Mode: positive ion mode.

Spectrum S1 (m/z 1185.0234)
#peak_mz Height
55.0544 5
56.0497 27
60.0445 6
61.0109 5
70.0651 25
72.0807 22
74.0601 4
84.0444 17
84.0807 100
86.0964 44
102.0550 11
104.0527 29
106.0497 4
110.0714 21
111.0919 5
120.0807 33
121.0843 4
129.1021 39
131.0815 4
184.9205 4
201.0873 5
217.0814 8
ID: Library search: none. No formula scored well. Small ions: 129.1021 C6H13N2O+, 120.0807 C8H10N+, 110.0714 C5H8N3+, 102.0550 C4H8NO2+, 86.0964 C5H12N+, 84.0807 C5H10N+, 84.0444 C4H6NO+, 72.0807 C4H10N+, 70.0651 C4H8N+, 60.0445 C2H6NO+, 56.0497 C3H6N+. Retention time: 4.8 min.

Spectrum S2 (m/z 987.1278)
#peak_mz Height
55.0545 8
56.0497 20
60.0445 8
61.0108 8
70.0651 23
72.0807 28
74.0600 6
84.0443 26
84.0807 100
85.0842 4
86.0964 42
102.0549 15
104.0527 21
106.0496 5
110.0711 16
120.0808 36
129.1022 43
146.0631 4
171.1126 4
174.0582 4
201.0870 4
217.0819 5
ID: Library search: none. No formula scored well. Small ions: 129.1022 C6H13N2O+, 120.0808 C8H10N+, 110.0711 C5H8N3+, 102.0549 C4H8NO2+, 86.0964 C5H12N+, 84.0807 C5H10N+, 84.0443 C4H6NO+, 74.0600 C3H8NO+, 72.0807 C4H10N+, 70.0651 C4H8N+, 60.0445 C2H6NO+, 56.0497 C3H6N+, 55.0545 C4H7+. Retention time: 4.8 min.

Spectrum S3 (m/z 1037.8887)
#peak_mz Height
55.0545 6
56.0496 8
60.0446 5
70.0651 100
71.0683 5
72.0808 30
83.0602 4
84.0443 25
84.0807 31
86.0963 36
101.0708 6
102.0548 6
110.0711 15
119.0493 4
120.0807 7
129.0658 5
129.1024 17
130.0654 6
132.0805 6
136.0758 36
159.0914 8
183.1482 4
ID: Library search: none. No formula scored well. Small ions: 159.0914 C10H11N2+, 136.0758 C8H10NO+, 132.0805 C9H10N+, 130.0654 C9H8N+, 129.1024 C6H13N2O+, 129.0658 C5H9N2O2+, 120.0807 C8H10N+, 110.0711 C5H8N3+, 102.0548 C4H8NO2+, 101.0708 C4H9N2O+, 86.0963 C5H12N+, 84.0807 C5H10N+, 84.0443 C4H6NO+, 72.0808 C4H10N+, 70.0651 C4H8N+, 56.0496 C3H6N+, 55.0545 C4H7+. Retention time: 4.7 min.

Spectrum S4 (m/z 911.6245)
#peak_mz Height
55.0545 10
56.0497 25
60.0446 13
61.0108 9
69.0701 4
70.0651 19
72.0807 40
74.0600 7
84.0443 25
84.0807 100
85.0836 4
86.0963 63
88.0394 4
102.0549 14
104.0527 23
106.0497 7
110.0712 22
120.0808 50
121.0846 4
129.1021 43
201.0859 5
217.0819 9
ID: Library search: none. No formula scored well. Small ions: 129.1021 C6H13N2O+, 120.0808 C8H10N+, 110.0712 C5H8N3+, 106.0497 C3H8NO3+, 102.0549 C4H8NO2+, 86.0963 C5H12N+, 84.0807 C5H10N+, 84.0443 C4H6NO+, 74.0600 C3H8NO+, 72.0807 C4H10N+, 70.0651 C4H8N+, 60.0446 C2H6NO+, 56.0497 C3H6N+, 55.0545 C4H7+. Retention time: 4.7 min.

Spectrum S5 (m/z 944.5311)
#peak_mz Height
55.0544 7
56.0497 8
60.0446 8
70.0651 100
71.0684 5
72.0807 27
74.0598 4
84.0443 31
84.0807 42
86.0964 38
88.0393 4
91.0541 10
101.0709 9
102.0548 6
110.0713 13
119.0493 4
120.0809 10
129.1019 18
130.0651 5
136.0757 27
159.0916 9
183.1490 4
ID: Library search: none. No formula scored well. Small ions: 159.0916 C10H11N2+, 136.0757 C8H10NO+, 129.1019 C6H13N2O+, 120.0809 C8H10N+, 110.0713 C5H8N3+, 102.0548 C4H8NO2+, 101.0709 C4H9N2O+, 91.0541 C7H7+, 86.0964 C5H12N+, 84.0807 C5H10N+, 84.0443 C4H6NO+, 72.0807 C4H10N+, 70.0651 C4H8N+, 60.0446 C2H6NO+, 56.0497 C3H6N+, 55.0544 C4H7+. Retention time: 4.7 min.

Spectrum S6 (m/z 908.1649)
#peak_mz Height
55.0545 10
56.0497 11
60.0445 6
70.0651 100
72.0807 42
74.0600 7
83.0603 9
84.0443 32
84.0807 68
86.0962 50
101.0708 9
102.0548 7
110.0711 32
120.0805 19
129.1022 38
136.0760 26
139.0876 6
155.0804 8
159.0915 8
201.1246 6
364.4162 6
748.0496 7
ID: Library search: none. No formula scored well. Small ions: 159.0915 C10H11N2+, 136.0760 C8H10NO+, 129.1022 C6H13N2O+, 120.0805 C8H10N+, 110.0711 C5H8N3+, 102.0548 C4H8NO2+, 101.0708 C4H9N2O+, 86.0962 C5H12N+, 84.0807 C5H10N+, 84.0443 C4H6NO+, 83.0603 C4H7N2+, 74.0600 C3H8NO+, 72.0807 C4H10N+, 70.0651 C4H8N+, 60.0445 C2H6NO+, 56.0497 C3H6N+, 55.0545 C4H7+. Retention time: 4.8 min.

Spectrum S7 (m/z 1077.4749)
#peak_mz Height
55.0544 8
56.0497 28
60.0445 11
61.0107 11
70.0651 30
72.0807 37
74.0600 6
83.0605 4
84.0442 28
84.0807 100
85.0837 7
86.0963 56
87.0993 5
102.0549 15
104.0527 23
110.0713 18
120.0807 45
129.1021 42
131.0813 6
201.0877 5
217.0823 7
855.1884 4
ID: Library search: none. No formula scored well. Small ions: 131.0813 C5H11N2O2+, 129.1021 C6H13N2O+, 120.0807 C8H10N+, 110.0713 C5H8N3+, 102.0549 C4H8NO2+, 86.0963 C5H12N+, 84.0807 C5H10N+, 84.0442 C4H6NO+, 74.0600 C3H8NO+, 72.0807 C4H10N+, 70.0651 C4H8N+, 60.0445 C2H6NO+, 56.0497 C3H6N+, 55.0544 C4H7+. Retention time: 4.8 min.

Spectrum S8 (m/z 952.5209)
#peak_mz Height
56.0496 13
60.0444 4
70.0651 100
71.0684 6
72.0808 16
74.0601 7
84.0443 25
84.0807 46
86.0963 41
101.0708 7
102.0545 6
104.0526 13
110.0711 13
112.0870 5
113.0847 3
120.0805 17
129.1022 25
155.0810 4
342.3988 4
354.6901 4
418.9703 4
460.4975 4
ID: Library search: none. No formula scored well. Small ions: 129.1022 C6H13N2O+, 120.0805 C8H10N+, 110.0711 C5H8N3+, 102.0545 C4H8NO2+, 101.0708 C4H9N2O+, 86.0963 C5H12N+, 84.0807 C5H10N+, 84.0443 C4H6NO+, 74.0601 C3H8NO+, 72.0808 C4H10N+, 70.0651 C4H8N+, 56.0496 C3H6N+. Retention time: 4.7 min.

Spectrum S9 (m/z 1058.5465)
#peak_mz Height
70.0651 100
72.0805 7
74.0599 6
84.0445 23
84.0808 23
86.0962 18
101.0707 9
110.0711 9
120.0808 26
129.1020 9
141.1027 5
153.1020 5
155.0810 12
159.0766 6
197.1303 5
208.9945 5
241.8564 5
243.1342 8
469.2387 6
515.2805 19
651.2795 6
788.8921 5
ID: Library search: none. No formula scored well. Small ions: 159.0766 C6H11N2O3+, 155.0810 C7H11N2O2+, 153.1020 C8H13N2O+, 129.1020 C6H13N2O+, 120.0808 C8H10N+, 110.0711 C5H8N3+, 101.0707 C4H9N2O+, 86.0962 C5H12N+, 84.0808 C5H10N+, 84.0445 C4H6NO+, 74.0599 C3H8NO+, 72.0805 C4H10N+, 70.0651 C4H8N+. Retention time: 4.7 min.

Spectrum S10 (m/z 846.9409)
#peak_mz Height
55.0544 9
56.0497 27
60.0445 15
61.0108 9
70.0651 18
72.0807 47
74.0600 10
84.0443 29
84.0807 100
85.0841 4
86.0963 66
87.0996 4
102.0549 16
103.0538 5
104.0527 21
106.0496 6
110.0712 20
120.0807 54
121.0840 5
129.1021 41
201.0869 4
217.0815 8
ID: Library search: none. No formula scored well. Small ions: 129.1021 C6H13N2O+, 120.0807 C8H10N+, 110.0712 C5H8N3+, 106.0496 C3H8NO3+, 103.0538 C8H7+, 102.0549 C4H8NO2+, 86.0963 C5H12N+, 84.0807 C5H10N+, 84.0443 C4H6NO+, 74.0600 C3H8NO+, 72.0807 C4H10N+, 70.0651 C4H8N+, 60.0445 C2H6NO+, 56.0497 C3H6N+, 55.0544 C4H7+. Retention time: 4.7 min.

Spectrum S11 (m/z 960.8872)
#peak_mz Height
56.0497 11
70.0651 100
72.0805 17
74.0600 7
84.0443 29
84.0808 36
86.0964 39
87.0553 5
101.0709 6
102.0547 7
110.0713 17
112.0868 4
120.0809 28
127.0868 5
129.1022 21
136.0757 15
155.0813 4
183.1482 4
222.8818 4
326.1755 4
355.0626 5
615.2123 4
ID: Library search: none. No formula scored well. Small ions: 136.0757 C8H10NO+, 129.1022 C6H13N2O+, 127.0868 C6H11N2O+, 120.0809 C8H10N+, 110.0713 C5H8N3+, 102.0547 C4H8NO2+, 101.0709 C4H9N2O+, 87.0553 C3H7N2O+, 86.0964 C5H12N+, 84.0808 C5H10N+, 84.0443 C4H6NO+, 74.0600 C3H8NO+, 72.0805 C4H10N+, 70.0651 C4H8N+, 56.0497 C3H6N+. Retention time: 4.7 min.

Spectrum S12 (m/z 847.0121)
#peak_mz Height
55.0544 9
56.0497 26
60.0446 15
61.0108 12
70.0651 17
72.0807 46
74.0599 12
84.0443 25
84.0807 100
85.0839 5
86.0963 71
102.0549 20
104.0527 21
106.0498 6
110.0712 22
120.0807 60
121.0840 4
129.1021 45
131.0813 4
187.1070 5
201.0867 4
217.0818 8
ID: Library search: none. No formula scored well. Small ions: 129.1021 C6H13N2O+, 120.0807 C8H10N+, 110.0712 C5H8N3+, 106.0498 C3H8NO3+, 102.0549 C4H8NO2+, 86.0963 C5H12N+, 84.0807 C5H10N+, 84.0443 C4H6NO+, 74.0599 C3H8NO+, 72.0807 C4H10N+, 70.0651 C4H8N+, 60.0446 C2H6NO+, 56.0497 C3H6N+, 55.0544 C4H7+. Retention time: 4.7 min.

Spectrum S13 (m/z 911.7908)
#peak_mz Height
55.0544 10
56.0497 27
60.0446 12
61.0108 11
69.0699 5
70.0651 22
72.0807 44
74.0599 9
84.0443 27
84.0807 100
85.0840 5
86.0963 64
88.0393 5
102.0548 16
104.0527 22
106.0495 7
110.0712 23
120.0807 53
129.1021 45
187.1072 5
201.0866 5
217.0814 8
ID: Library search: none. No formula scored well. Small ions: 129.1021 C6H13N2O+, 120.0807 C8H10N+, 110.0712 C5H8N3+, 106.0495 C3H8NO3+, 102.0548 C4H8NO2+, 86.0963 C5H12N+, 84.0807 C5H10N+, 84.0443 C4H6NO+, 74.0599 C3H8NO+, 72.0807 C4H10N+, 70.0651 C4H8N+, 60.0446 C2H6NO+, 56.0497 C3H6N+, 55.0544 C4H7+. Retention time: 4.7 min.

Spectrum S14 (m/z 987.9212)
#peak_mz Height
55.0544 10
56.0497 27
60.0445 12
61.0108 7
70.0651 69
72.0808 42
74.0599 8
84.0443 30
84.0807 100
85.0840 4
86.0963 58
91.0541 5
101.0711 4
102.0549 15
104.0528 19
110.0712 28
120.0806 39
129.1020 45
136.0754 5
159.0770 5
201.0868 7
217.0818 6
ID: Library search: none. No formula scored well. Small ions: 129.1020 C6H13N2O+, 120.0806 C8H10N+, 110.0712 C5H8N3+, 102.0549 C4H8NO2+, 86.0963 C5H12N+, 84.0807 C5H10N+, 84.0443 C4H6NO+, 74.0599 C3H8NO+, 72.0808 C4H10N+, 70.0651 C4H8N+, 60.0445 C2H6NO+, 56.0497 C3H6N+, 55.0544 C4H7+. Retention time: 4.8 min.

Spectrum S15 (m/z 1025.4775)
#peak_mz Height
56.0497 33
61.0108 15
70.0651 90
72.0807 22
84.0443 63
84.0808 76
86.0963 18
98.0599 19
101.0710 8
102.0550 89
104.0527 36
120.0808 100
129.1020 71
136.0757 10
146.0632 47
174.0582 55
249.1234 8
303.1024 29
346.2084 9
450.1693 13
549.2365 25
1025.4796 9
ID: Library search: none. No formula scored well. Small ions: 136.0757 C8H10NO+, 129.1020 C6H13N2O+, 120.0808 C8H10N+, 102.0550 C4H8NO2+, 101.0710 C4H9N2O+, 98.0599 C5H8NO+, 86.0963 C5H12N+, 84.0808 C5H10N+, 84.0443 C4H6NO+, 72.0807 C4H10N+, 70.0651 C4H8N+, 56.0497 C3H6N+. Retention time: 4.7 min.

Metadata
Sample origin: Mus musculus
Acquired on: Q Exactive
Material: feces
Genotype: Baat knockout
Extract: 70% methanol
Project: BAAT knockout mouse metabolome
MassIVE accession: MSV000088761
